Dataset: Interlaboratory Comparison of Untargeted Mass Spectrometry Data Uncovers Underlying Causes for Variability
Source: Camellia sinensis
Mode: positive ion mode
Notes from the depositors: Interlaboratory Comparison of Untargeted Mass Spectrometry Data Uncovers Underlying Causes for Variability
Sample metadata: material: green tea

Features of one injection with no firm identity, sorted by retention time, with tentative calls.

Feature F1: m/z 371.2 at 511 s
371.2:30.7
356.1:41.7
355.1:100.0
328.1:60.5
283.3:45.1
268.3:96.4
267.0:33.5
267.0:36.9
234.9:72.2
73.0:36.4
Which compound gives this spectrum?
Reads as siloxane background ion. This scan alone may not settle the call. Confidence 0.93.

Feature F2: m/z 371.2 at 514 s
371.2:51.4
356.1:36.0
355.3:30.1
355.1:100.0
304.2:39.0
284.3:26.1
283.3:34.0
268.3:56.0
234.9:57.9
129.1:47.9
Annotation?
Reads as siloxane background ion. This scan alone may not settle the call. Confidence 0.93.

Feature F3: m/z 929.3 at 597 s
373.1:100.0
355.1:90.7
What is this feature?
Reads as siloxane background ion. This scan alone may not settle the call. Confidence 0.93.

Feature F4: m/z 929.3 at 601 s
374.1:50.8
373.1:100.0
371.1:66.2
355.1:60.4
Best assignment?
Reads as siloxane background ion. This scan alone may not settle the call. Confidence 0.93.

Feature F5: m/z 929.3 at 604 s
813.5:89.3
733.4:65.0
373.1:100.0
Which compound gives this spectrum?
Reads as siloxane background ion. This scan alone may not settle the call. Confidence 0.93.

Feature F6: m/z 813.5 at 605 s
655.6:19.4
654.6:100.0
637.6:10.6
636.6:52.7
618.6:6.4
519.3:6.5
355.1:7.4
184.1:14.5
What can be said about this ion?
Reads as siloxane background ion. This scan alone may not settle the call. Confidence 0.93.

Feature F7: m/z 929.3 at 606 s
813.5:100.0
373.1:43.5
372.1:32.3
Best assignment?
Reads as siloxane background ion. This scan alone may not settle the call. Confidence 0.93.

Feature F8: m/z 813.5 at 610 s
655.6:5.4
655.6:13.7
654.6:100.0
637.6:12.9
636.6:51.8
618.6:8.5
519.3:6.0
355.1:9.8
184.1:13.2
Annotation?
Reads as siloxane background ion. This scan alone may not settle the call. Confidence 0.93.

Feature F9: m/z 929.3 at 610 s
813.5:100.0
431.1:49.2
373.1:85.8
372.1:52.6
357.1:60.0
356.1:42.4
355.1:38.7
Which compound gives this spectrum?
Reads as siloxane background ion. This scan alone may not settle the call. Confidence 0.93.

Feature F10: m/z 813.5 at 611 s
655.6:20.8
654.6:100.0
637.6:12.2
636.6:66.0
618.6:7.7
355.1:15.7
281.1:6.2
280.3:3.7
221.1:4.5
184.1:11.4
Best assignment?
Reads as siloxane background ion. This scan alone may not settle the call. Confidence 0.93.

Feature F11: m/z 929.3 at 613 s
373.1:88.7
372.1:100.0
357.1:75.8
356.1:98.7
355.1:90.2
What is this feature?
Reads as siloxane background ion. This scan alone may not settle the call. Confidence 0.93.

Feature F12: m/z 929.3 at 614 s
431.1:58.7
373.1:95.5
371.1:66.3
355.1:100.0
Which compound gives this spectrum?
Reads as siloxane background ion. This scan alone may not settle the call. Confidence 0.93.

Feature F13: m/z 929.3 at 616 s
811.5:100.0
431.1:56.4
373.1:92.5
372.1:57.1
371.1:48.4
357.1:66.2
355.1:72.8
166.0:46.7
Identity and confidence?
Reads as siloxane background ion. This scan alone may not settle the call. Confidence 0.93.

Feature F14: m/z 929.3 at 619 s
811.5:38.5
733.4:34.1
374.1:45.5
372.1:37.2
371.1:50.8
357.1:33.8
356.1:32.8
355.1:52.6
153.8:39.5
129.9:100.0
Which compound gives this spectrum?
Reads as siloxane background ion. This scan alone may not settle the call. Confidence 0.93.

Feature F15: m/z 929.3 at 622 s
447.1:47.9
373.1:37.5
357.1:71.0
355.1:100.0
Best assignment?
Reads as siloxane background ion. This scan alone may not settle the call. Confidence 0.93.

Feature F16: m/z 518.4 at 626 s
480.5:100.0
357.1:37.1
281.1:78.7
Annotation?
Reads as siloxane background ion. This scan alone may not settle the call. Confidence 0.93.

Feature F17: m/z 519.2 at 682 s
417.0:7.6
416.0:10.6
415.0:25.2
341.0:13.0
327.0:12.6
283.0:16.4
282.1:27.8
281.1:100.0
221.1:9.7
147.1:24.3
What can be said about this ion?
Reads as siloxane background ion. Confidence 0.95.

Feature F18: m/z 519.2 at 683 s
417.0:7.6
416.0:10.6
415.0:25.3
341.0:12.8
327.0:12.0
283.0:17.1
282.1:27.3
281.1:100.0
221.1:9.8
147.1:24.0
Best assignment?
Reads as siloxane background ion. Confidence 0.95.

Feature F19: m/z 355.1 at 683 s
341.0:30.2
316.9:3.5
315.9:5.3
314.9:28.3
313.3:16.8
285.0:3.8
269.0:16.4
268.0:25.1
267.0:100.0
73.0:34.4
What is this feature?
Reads as siloxane background ion. Confidence 0.95.

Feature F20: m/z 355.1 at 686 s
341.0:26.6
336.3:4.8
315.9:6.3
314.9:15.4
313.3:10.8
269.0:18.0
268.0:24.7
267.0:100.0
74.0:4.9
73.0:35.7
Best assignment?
Reads as siloxane background ion. Confidence 0.95.

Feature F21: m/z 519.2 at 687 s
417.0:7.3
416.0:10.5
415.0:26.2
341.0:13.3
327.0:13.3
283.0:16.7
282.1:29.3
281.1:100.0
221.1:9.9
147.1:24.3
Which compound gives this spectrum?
Reads as siloxane background ion. Confidence 0.95.

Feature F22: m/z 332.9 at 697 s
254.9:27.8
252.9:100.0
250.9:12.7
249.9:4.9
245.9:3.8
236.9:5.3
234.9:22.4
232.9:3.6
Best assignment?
Reads as inorganic or metal-containing ion. Confidence 0.80.

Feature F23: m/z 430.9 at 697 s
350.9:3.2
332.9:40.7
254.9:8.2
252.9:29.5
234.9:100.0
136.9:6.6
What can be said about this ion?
Reads as inorganic or metal-containing ion. Confidence 0.80.

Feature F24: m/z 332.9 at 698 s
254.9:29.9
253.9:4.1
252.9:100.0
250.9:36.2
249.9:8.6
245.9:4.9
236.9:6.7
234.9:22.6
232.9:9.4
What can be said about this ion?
Reads as inorganic or metal-containing ion. Confidence 0.80.

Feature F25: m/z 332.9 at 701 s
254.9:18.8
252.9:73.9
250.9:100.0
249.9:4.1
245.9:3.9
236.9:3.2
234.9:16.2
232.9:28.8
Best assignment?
Reads as inorganic or metal-containing ion. Confidence 0.80.

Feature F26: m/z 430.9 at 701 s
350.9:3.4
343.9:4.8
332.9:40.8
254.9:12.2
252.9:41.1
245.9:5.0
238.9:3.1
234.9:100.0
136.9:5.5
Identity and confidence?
Reads as inorganic or metal-containing ion. Confidence 0.80.

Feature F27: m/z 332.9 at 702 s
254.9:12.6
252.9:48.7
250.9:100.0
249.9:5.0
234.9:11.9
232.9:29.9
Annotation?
Reads as inorganic or metal-containing ion. Confidence 0.80.

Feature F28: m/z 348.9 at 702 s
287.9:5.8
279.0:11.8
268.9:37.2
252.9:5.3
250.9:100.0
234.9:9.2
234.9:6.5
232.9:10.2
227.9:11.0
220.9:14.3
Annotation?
Reads as inorganic or metal-containing ion. Confidence 0.65.

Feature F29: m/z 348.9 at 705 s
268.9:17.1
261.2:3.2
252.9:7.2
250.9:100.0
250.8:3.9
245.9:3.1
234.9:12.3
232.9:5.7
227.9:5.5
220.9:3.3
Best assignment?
Reads as inorganic or metal-containing ion. Confidence 0.80.

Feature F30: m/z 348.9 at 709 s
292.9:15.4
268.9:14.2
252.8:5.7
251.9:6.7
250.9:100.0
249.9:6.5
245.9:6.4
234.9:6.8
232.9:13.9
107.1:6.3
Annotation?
Reads as inorganic or metal-containing ion. Confidence 0.80.

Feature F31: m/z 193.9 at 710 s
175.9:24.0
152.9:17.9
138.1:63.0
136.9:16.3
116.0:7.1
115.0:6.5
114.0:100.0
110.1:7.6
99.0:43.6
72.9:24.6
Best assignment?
Reads as inorganic or metal-containing ion. Confidence 0.80.

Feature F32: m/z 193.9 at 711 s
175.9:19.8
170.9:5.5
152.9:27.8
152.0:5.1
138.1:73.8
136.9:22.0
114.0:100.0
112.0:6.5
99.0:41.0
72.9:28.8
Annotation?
Reads as inorganic or metal-containing ion. Confidence 0.80.

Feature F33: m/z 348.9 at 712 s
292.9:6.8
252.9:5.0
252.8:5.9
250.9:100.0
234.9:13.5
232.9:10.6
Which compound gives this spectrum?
Reads as inorganic or metal-containing ion. Confidence 0.80.

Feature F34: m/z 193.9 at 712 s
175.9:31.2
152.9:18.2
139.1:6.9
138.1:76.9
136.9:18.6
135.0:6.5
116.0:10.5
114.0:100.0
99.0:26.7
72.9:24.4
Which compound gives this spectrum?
Reads as inorganic or metal-containing ion. Confidence 0.80.
